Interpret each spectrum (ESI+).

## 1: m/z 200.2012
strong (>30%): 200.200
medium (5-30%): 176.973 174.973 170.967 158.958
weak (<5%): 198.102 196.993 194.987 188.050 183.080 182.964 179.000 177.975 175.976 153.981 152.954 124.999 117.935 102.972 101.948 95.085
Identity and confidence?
Best ion formula, uncertain: C12H26NO+. This scan alone may not settle the call. Eluted at 8.2 min.

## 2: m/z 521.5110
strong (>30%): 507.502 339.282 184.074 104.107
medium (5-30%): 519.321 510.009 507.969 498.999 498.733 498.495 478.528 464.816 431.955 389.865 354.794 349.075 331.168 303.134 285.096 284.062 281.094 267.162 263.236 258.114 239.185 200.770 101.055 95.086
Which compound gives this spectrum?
By mass alone: 104.107 C5H14NO+, 95.086 C7H11+. Commonly read as 104.107 (choline), though other structures fit. Eluted at 7.5 min.

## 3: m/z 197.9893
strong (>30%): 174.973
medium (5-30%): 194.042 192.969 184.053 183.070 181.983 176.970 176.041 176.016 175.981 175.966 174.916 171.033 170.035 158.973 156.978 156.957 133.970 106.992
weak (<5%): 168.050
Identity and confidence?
Reads as inorganic or metal-containing ion. This scan alone may not settle the call. Eluted at 7.9 min.

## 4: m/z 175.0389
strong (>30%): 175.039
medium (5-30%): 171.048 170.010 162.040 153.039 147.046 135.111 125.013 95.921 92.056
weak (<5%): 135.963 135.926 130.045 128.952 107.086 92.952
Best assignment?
Composition C10H7O3+; not identified further. This scan alone may not settle the call. Eluted at 8.1 min.

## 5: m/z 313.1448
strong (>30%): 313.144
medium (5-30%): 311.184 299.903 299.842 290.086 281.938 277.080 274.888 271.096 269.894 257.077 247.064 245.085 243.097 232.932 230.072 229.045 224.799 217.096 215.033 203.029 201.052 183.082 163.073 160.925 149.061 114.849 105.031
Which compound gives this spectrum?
Composition C19H21O4+; not identified further. This scan alone may not settle the call. Eluted at 7.5 min.

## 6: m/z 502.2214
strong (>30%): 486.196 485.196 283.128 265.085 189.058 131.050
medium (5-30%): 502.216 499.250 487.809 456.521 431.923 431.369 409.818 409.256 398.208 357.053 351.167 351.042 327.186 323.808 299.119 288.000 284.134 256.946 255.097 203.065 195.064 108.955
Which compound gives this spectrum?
Best ion formula, uncertain: C30H32NO6+. Much of the strong signal is not assigned to this ion. Eluted at 7.8 min.

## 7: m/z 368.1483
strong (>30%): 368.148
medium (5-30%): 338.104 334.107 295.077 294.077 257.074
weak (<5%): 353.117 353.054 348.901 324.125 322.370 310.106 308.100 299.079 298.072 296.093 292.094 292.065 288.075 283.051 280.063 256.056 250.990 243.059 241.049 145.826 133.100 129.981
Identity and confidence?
Best ion formula, uncertain: C21H22NO5+. Eluted at 7.7 min.

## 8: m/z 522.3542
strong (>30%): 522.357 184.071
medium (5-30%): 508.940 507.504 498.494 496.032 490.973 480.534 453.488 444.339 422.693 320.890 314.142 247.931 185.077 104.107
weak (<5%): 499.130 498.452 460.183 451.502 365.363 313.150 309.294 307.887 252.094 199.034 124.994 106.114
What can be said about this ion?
Composition C26H53NO7P+; not identified further. Eluted at 7.5 min.

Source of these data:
Sample origin: Citrus sinensis
Mass spectrometer: maXis 4G
Preparation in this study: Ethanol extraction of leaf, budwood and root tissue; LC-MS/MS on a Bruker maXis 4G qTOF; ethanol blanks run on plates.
Strain: Hamlin scion
Extract: ethanol
Material: Leaf
Data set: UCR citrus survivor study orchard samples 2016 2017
